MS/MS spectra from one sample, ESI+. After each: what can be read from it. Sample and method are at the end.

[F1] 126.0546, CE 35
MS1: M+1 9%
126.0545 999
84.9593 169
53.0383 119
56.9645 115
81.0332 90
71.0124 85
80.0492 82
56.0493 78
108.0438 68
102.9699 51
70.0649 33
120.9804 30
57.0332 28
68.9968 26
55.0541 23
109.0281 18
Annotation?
Ion C6H8NO2+, likely [M+H]+ of C6H7NO2; structure open. Estimated probability 0.80. RT = 512 s.
Peak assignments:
- 53.0383 C4H5+ loss of C2H3NO2
- 55.0541 C4H7+ loss of C2HNO2
- 56.0493 C3H6N+ loss of C3H2O2
- 57.0332 C3H5O+ loss of C3H3NO
- 68.9968 C3HO2+ loss of C3H7N
- 70.0649 C4H8N+ loss of C2O2
- 71.0124 C3H3O2+ loss of C3H5N
- 80.0492 C5H6N+ loss of CH2O2
- 81.0332 C5H5O+ loss of CH3NO
- 108.0438 C6H6NO+ loss of H2O
- 109.0281 C6H5O2+ loss of NH3
- 126.0545 C6H8NO2+ (precursor)
Structure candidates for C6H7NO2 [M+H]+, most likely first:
- 7-methyl-4H-1,4-oxazepin-5-one, CC1=CC(=O)NC=CO1 0.09
- 2-methyl-4H-1,4-oxazepin-5-one, CC1=CNC(=O)C=CO1 0.06
- Cc1occc(=O)c1N (in silico) 0.04
- 2-methyl-1,4-oxazepin-6-ol, CC1=CN=CC(O)=CO1 0.03
- Cc1c(N)occc1=O (in silico) 0.03
- other 0.75

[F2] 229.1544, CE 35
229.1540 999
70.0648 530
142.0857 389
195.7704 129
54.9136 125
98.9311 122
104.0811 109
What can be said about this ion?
Ion formula probably C11H21N2O3+. Estimated probability 0.73. RT = 511 s.
Peak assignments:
- 70.0648 C4H8N+
- 142.0857 C7H12NO2+ loss of C4H9NO
- 229.1540 C11H21N2O3+ (precursor)
Structure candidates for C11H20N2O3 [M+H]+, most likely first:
- CC(C)NC(=O)C1CCCN1C(=O)C(C)O 0.09
- Pro-ile, CCC(C)C(NC(=O)C1CCCN1)C(=O)O 0.04
- other 0.87

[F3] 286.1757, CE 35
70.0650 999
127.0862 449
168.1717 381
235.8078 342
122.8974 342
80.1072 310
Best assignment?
Ion formula probably C13H24N3O4+. Estimated probability 0.52. RT = 510 s.
Peak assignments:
- 70.0650 C4H8N+
- 127.0862 C6H11N2O+
Structure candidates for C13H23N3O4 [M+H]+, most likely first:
- Gly-Pro-Leu, CC(C)CC(NC(=O)C1CCCN1C(=O)CN)C(=O)O 0.26
- other 0.74

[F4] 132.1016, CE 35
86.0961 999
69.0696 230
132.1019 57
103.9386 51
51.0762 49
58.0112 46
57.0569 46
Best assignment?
[M+H]+ of C6H13NO2; probably Isoleucine, CCC(C)C(N)C(=O)O or a near isomer. Class: Carboxylic acids and derivatives. Estimated probability 0.83. RT = 509 s.
Peak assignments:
- 69.0696 C5H9+ loss of CH5NO2
- 86.0961 C5H12N+ loss of CH2O2
- 132.1019 C6H14NO2+ (precursor)
Structure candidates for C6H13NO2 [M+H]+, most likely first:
- Isoleucine, CCC(C)C(N)C(=O)O 0.83
- other 0.17

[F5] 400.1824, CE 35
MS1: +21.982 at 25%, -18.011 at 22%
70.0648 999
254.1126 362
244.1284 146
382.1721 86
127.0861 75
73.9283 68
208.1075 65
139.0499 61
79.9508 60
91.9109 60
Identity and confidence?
Ion C16H26N5O7+, likely [M+H]+ of C16H25N5O7; structure open. Estimated probability 0.75. RT = 507 s.
Peak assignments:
- 70.0648 C4H8N+
- 127.0861 C6H11N2O+
- 139.0499 C6H7N2O2+
- 208.1075 C10H14N3O2+
- 244.1284 C10H18N3O4+
- 254.1126 C11H16N3O4+

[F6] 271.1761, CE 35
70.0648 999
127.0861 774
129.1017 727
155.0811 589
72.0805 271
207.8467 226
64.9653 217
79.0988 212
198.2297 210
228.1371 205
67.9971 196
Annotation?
Ion C12H23N4O3+, likely [M+H]+ of C12H22N4O3; structure open. Estimated probability 0.85. RT = 509 s.
Peak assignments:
- 70.0648 C4H8N+
- 72.0805 C4H10N+
- 127.0861 C6H11N2O+
- 129.1017 C6H13N2O+
- 155.0811 C7H11N2O2+
Structure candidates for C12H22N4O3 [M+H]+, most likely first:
- CC(C)C(NC(=O)CNC(=O)C1CCCN1)C(N)=O (in silico) 0.09
- CC(C)C(NC(=O)C1CCCN1C(=O)CN)C(N)=O (in silico) 0.06
- other 0.85

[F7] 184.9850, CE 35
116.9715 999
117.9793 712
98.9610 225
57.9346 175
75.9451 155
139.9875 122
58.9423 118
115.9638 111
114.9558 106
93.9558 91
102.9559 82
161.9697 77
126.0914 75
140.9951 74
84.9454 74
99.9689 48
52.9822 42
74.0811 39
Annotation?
Likely inorganic or metal-containing ion. Estimated probability 0.80. RT = 510 s

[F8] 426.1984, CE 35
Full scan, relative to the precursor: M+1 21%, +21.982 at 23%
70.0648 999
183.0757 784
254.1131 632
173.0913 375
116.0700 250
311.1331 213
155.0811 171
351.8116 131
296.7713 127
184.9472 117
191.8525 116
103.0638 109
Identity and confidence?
No formula scored well. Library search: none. RT = 512 s

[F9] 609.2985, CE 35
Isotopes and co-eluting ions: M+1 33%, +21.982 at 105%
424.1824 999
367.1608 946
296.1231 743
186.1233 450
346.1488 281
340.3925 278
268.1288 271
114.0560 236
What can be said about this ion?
Ion formula probably C26H41N8O9+. A better scan would help confirm this. Estimated probability 0.70. RT = 512 s.
Peak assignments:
- 186.1233 C8H16N3O2+
- 296.1231 C13H18N3O5+

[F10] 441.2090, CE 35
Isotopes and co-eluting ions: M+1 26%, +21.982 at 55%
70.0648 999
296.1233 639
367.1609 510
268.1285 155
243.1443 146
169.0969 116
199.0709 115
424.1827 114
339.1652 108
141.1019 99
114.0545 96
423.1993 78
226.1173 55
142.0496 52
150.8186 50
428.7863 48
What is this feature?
Mass differences fit NH3 to 424.1827. Candidate ion formulas, none certain: C16H34N4O8P+ (score 0.17, explains 93%). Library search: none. RT = 507 s

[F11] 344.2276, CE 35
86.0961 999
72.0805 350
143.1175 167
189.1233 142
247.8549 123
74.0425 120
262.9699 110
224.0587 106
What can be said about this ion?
No formula scored well. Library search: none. RT = 509 s

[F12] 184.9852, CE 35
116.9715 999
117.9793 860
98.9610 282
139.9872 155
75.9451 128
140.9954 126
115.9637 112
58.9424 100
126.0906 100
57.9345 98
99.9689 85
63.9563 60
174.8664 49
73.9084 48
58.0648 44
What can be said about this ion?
Likely inorganic or metal-containing ion. Estimated probability 0.80. RT = 515 s

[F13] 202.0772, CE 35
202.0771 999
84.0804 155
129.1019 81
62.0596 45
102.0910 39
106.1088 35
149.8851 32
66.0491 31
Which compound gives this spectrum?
Ion formula probably C2H12N5O6+. May be an in-source fragment. RT = 515 s

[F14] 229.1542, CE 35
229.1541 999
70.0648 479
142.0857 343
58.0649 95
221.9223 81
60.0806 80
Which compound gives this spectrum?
Ion C11H21N2O3+, likely [M+H]+ of C11H20N2O3; structure open. Class: Carboxylic acids and derivatives. Estimated probability 0.89. RT = 514 s.
Peak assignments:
- 58.0649 C3H8N+
- 60.0806 C3H10N+
- 70.0648 C4H8N+
- 142.0857 C7H12NO2+ loss of C4H9NO
- 229.1541 C11H21N2O3+ (precursor)
Structure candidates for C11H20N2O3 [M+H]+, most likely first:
- CC(C)NC(=O)C1CCCN1C(=O)C(C)O 0.10
- Tmap, CC(C(=O)N1CCCC1C(=O)[O-])[N+](C)(C)C 0.04
- other 0.86

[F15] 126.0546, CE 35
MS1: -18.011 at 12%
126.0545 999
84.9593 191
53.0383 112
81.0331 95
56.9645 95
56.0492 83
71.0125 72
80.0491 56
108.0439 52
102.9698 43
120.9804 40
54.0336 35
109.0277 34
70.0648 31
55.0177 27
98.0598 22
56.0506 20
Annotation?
Ion C6H8NO2+, likely [M+H]+ of C6H7NO2; structure open. Estimated probability 0.80. RT = 509 s.
Peak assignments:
- 53.0383 C4H5+ loss of C2H3NO2
- 54.0336 C3H4N+ loss of C3H4O2
- 55.0177 C3H3O+ loss of C3H5NO
- 56.0492 C3H6N+ loss of C3H2O2
- 70.0648 C4H8N+ loss of C2O2
- 71.0125 C3H3O2+ loss of C3H5N
- 80.0491 C5H6N+ loss of CH2O2
- 81.0331 C5H5O+ loss of CH3NO
- 98.0598 C5H8NO+ loss of CO
- 108.0439 C6H6NO+ loss of H2O
- 109.0277 C6H5O2+ loss of NH3
- 126.0545 C6H8NO2+ (precursor)
Structure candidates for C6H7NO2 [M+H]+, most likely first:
- 7-methyl-4H-1,4-oxazepin-5-one, CC1=CC(=O)NC=CO1 0.09
- 2-methyl-4H-1,4-oxazepin-5-one, CC1=CNC(=O)C=CO1 0.06
- Cc1occc(=O)c1N (in silico) 0.04
- 2-methyl-1,4-oxazepin-6-ol, CC1=CN=CC(O)=CO1 0.03
- Cc1c(N)occc1=O (in silico) 0.03
- other 0.75

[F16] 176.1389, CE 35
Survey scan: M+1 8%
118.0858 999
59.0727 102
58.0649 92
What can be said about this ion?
Ion formula probably C7H18N3O2+. Estimated probability 0.84. RT = 509 s.
Peak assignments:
- 58.0649 C3H8N+
- 118.0858 C5H12NO2+ loss of C2H6N2

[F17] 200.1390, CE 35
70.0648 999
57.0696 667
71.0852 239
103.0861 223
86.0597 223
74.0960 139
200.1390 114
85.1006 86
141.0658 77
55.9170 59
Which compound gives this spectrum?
Ion C9H18N3O2+, likely [M+H]+ of C9H17N3O2; structure open. Class: Carboxylic acids and derivatives. Estimated probability 0.88. The spectrum may be mixed. RT = 514 s.
Peak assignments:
- 57.0696 C4H9+
- 70.0648 C4H8N+
- 71.0852 C5H11+
- 74.0960 C4H12N+
- 85.1006 C6H13+
- 86.0597 C4H8NO+
- 103.0861 C4H11N2O+ loss of C5H7NO
- 141.0658 C6H9N2O2+ loss of C3H9N
- 200.1390 C9H18N3O2+ (precursor)
Structure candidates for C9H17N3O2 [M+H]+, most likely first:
- N-(4-amino-4-oxobutyl)pyrrolidine-2-carboxamide, NC(=O)CCCNC(=O)C1CCCN1 0.19
- 2-amino-N-(4-amino-4-oxobutyl)pent-4-enamide, C=CCC(N)C(=O)NCCCC(N)=O 0.04
- other 0.77

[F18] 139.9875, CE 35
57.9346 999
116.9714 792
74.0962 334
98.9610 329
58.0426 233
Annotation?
Likely inorganic or metal-containing ion. Estimated probability 0.65. The spectrum may be mixed. RT = 513 s

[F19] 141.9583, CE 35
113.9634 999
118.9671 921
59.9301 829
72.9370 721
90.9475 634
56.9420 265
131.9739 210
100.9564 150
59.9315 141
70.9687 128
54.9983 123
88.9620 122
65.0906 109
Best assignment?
Likely inorganic or metal-containing ion. Estimated probability 0.80. RT = 507 s

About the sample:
Source: Homo sapiens
Acquired on: Obitrap ID-X Tribrid
Run details: material: tibial bone; clinical group: deceased body donor; method: HILIC, positive ESI, metabolomics; time: 790 days post-mortem; decomposition stage: Skeletonised
Title: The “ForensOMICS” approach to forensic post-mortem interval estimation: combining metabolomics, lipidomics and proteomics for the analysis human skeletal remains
